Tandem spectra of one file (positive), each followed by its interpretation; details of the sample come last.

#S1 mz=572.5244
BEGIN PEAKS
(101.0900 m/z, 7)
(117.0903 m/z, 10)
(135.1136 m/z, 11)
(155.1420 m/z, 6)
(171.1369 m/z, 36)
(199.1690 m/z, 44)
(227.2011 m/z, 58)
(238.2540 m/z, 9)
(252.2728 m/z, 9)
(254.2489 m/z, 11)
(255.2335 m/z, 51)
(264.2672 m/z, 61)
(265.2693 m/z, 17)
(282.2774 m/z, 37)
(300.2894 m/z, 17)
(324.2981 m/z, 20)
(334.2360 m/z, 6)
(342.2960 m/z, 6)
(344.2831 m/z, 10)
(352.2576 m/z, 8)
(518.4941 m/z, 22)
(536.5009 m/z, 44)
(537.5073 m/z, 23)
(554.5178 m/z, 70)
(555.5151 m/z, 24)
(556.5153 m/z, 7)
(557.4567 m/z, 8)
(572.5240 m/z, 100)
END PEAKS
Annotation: Main product ions: 264.2672 C18H34N+, 227.2011 C14H27O2+. Best ion formula, uncertain: C34H70NO5+. RT = 526 s

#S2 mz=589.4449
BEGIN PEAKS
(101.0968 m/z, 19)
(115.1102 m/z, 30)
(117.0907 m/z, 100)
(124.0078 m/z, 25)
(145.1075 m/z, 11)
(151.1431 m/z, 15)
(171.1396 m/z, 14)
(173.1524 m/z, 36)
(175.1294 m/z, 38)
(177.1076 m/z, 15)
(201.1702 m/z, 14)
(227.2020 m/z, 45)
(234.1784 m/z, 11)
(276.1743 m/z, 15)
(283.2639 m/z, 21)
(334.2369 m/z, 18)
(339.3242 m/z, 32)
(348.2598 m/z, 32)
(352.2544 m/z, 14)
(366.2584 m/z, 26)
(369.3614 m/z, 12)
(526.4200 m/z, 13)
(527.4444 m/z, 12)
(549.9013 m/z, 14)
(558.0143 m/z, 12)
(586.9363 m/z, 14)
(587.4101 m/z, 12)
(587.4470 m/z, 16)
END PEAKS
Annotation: Best ion formula, uncertain: C36H61O6+. A better scan would help confirm this. RT = 520 s

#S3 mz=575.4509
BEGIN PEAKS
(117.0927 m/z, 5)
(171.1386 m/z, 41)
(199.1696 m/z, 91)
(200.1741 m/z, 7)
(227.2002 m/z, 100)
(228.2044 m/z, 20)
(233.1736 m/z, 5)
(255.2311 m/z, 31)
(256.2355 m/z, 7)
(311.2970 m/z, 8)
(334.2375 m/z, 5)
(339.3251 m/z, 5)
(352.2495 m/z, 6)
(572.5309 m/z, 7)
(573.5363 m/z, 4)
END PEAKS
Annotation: Composition C32H63O8+; not identified further. A better scan would help confirm this. RT = 523 s.
Possible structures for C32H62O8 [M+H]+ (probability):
- CCCCCCCCCCCC(=O)OCCOCCOCCOCCOCCOC(=O)CCCCCCCCC, p=0.10
- not listed, p=0.90

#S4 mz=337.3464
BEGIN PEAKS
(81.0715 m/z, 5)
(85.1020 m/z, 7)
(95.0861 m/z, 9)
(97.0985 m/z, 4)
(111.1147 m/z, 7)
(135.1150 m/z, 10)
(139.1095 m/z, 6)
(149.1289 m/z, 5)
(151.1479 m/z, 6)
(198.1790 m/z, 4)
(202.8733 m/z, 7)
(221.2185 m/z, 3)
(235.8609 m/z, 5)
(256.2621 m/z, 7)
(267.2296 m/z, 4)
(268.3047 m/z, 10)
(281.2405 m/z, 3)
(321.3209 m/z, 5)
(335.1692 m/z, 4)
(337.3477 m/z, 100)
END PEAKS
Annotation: Best ion formula, uncertain: C23H45O+. A better scan would help confirm this. RT = 521 s

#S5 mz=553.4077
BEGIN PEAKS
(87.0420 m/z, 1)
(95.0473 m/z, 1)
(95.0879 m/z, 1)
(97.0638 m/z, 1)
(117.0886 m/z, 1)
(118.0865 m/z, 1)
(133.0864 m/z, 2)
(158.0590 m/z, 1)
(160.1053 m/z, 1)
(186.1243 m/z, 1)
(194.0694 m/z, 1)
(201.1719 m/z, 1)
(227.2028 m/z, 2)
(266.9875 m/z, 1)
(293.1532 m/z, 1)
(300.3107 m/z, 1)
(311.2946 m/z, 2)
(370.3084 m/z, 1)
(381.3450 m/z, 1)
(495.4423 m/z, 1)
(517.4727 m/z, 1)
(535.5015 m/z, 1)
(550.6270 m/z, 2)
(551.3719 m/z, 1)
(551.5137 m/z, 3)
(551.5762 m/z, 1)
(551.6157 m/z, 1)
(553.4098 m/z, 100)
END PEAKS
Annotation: Composition C30H58NaO7+; not identified further. This ion alone may not settle the call. RT = 528 s

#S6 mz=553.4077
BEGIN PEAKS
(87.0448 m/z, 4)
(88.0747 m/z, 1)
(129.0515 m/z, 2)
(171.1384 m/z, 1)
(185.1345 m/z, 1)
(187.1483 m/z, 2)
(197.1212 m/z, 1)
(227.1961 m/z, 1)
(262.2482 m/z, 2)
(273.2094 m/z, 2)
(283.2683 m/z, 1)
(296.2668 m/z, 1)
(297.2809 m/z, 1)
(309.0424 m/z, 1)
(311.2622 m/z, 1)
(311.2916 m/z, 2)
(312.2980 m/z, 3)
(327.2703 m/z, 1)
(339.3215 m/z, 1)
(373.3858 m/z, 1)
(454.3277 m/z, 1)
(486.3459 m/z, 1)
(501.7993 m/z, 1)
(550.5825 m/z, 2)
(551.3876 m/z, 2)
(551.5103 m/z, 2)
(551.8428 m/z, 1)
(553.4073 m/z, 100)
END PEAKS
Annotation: Composition C30H58NaO7+; not identified further. This ion alone may not settle the call. RT = 526 s

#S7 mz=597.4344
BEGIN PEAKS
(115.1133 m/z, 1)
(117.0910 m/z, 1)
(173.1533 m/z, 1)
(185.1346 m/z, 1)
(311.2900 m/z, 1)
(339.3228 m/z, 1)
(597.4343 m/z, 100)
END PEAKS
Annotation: Best ion formula, uncertain: C32H62NaO8+. This ion alone may not settle the call. RT = 523 s

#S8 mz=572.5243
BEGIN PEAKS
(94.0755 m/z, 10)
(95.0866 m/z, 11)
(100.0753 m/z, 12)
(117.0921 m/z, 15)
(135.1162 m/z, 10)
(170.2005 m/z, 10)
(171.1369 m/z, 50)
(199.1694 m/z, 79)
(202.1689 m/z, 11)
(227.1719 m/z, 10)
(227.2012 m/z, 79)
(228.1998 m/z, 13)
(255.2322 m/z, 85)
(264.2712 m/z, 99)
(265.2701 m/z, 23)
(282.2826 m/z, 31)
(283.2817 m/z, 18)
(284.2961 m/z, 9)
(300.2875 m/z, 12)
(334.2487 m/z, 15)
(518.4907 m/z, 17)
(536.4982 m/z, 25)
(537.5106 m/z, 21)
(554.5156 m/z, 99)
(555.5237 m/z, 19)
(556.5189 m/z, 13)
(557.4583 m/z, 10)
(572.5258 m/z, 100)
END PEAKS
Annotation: Mass differences fit 3 H2O to 518.4907. Fragments: 554.5156 C34H68NO4+, 255.2322 C16H31O2+, 199.1694 C12H23O2+, 171.1369 C10H19O2+. Best ion formula, uncertain: C34H70NO5+. RT = 525 s

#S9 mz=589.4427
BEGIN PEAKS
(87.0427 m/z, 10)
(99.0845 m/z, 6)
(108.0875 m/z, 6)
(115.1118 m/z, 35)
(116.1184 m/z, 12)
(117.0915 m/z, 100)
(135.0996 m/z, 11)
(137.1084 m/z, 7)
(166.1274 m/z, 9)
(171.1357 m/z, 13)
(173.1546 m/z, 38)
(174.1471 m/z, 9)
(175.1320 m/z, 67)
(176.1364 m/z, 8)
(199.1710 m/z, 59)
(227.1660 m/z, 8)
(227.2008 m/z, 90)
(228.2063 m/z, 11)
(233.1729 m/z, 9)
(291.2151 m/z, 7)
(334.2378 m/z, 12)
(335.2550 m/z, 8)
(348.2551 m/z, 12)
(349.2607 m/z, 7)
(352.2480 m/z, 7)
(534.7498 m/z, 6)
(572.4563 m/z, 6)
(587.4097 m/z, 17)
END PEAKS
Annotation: By mass alone: 116.1184 C5H14N3+, 115.1118 C7H15O+. No formula scored well. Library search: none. RT = 523 s

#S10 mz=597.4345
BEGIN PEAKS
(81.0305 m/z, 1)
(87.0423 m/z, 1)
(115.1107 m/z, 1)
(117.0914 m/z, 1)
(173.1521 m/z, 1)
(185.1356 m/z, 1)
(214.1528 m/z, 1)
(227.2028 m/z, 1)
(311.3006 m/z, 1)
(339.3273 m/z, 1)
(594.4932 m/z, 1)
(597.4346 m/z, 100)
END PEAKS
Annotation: Best ion formula, uncertain: C32H62NaO8+. This ion alone may not settle the call. RT = 522 s

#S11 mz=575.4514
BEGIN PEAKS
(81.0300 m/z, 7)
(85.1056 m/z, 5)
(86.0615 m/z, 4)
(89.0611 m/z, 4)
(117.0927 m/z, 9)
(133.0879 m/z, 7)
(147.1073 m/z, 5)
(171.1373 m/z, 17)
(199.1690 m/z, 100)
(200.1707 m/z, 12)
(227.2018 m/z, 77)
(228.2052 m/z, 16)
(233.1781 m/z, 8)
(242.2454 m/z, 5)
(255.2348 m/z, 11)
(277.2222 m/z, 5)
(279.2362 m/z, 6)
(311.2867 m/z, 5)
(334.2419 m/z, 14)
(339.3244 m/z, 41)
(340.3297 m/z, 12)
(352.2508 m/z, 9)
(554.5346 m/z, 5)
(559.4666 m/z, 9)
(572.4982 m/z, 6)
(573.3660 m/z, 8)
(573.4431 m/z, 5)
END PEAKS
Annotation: Best ion formula, uncertain: C32H63O8+. A better scan would help confirm this. RT = 523 s

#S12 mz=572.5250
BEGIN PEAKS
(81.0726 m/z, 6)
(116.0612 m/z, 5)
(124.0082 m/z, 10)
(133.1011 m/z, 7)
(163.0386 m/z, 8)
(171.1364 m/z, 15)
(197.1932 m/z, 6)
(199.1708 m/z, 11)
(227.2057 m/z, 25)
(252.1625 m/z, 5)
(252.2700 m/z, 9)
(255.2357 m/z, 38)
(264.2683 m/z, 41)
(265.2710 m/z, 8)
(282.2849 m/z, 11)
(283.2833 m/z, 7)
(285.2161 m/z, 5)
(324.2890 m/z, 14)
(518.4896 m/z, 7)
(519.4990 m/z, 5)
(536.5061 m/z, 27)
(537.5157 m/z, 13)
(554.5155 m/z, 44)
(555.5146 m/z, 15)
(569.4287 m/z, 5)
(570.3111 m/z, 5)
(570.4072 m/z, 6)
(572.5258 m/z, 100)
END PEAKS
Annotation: Fragment formulas: 554.5155 C34H68NO4+, 264.2683 C18H34N+, 133.1011 C10H13+. Ion C34H70NO5+, likely [M+H]+ of C34H69NO5; structure open. RT = 527 s

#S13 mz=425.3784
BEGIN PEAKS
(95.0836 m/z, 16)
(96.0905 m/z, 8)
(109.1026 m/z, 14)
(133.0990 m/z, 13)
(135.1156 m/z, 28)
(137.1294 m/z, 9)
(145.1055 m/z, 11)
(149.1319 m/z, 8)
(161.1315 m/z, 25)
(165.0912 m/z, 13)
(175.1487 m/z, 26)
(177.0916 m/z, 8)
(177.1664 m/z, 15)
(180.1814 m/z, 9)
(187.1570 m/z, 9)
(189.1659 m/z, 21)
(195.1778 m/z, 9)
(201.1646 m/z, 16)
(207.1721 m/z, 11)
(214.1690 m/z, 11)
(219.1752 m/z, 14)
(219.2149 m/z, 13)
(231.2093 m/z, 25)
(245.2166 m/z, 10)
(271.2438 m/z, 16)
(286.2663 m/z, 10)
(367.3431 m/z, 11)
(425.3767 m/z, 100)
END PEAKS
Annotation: Main product ions: 175.1487 C13H19+, 161.1315 C12H17+, 149.1319 C11H17+, 135.1156 C10H15+. Best ion formula, uncertain: C30H49O+. RT = 527 s

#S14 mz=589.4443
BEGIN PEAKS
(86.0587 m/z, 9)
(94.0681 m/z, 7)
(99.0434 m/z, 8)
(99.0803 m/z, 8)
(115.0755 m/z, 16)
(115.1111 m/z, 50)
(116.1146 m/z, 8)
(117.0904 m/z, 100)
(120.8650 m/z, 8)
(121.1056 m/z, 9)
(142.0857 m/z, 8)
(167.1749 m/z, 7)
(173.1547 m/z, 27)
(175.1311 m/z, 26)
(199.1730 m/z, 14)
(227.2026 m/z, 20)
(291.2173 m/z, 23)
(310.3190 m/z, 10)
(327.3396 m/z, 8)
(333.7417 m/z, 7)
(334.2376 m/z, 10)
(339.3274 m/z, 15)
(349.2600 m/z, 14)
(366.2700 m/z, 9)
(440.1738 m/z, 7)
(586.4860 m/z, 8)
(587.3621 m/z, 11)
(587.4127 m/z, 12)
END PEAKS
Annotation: Best ion formula, uncertain: C36H61O6+. A better scan would help confirm this. RT = 521 s

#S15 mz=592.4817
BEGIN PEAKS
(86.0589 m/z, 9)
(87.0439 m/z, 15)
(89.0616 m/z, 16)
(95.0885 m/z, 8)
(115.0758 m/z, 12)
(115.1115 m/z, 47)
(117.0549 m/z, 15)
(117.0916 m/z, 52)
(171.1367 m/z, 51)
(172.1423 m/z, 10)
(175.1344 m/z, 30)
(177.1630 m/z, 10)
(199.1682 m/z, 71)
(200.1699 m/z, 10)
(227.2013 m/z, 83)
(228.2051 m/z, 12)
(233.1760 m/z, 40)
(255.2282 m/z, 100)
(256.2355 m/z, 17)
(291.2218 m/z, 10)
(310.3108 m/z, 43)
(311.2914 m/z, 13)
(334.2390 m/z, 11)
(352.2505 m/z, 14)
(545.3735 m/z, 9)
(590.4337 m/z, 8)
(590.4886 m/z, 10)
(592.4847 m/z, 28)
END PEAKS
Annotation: By mass alone: 117.0549 C5H9O3+, 115.1115 C7H15O+, 87.0439 C4H7O2+. No formula scored well. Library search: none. RT = 525 s

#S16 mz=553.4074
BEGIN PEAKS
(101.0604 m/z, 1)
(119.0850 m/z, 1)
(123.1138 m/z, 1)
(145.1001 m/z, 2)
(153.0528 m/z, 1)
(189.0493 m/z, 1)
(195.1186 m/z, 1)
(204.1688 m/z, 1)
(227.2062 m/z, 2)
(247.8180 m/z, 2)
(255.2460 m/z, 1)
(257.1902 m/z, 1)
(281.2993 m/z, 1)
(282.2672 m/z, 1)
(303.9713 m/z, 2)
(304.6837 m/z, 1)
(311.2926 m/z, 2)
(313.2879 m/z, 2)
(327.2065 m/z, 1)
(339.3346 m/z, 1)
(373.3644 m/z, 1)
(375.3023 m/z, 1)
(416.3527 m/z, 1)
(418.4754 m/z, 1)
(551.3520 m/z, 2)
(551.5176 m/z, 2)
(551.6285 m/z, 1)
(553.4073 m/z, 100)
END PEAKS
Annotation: Composition C30H58NaO7+; not identified further. This ion alone may not settle the call. RT = 527 s

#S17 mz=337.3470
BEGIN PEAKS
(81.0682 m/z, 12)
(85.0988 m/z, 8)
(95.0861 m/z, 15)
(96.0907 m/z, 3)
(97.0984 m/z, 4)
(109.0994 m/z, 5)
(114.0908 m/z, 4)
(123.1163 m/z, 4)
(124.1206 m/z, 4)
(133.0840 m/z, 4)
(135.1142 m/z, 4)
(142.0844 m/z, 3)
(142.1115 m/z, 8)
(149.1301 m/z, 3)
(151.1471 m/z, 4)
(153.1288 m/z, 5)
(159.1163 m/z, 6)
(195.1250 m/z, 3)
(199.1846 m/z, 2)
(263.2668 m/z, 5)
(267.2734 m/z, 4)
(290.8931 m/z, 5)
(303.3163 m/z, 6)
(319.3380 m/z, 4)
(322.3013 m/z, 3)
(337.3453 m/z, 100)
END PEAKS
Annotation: Composition C23H45O+; not identified further. A better scan would help confirm this. RT = 520 s

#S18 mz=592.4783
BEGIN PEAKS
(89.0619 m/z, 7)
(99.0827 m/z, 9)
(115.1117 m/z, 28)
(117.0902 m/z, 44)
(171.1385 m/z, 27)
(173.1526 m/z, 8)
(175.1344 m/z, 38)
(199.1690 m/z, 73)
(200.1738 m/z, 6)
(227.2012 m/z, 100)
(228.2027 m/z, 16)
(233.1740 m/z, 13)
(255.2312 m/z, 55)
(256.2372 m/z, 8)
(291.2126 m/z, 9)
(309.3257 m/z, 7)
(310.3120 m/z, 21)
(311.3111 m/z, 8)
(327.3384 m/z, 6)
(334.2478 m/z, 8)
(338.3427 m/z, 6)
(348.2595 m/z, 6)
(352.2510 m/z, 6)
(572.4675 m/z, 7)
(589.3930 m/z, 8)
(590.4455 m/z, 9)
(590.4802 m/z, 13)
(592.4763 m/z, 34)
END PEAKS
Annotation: Best ion formula, uncertain: C32H66NO8+. This ion alone may not settle the call. RT = 524 s

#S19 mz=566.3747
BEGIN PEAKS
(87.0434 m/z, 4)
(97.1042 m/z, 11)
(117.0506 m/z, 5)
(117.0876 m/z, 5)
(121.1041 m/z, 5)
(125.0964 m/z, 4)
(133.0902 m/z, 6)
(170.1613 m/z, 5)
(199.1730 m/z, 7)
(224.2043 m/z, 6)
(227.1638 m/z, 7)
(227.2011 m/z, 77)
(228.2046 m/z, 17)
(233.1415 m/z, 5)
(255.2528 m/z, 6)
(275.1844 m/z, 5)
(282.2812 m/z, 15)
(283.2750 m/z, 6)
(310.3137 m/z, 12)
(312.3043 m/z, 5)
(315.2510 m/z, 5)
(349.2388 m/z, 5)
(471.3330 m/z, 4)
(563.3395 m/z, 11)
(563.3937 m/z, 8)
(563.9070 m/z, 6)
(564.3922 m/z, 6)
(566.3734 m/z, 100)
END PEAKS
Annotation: By mass alone: 125.0964 C8H13O+, 87.0434 C4H7O2+. No formula scored well. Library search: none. RT = 519 s

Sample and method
Organism or sample type: Homo sapiens
Acquired on: maXis
Study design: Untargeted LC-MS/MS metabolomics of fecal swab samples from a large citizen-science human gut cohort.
Material: feces
Extract: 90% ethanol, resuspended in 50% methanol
Clinical group: healthy
Project: AmericanGut3K dataset
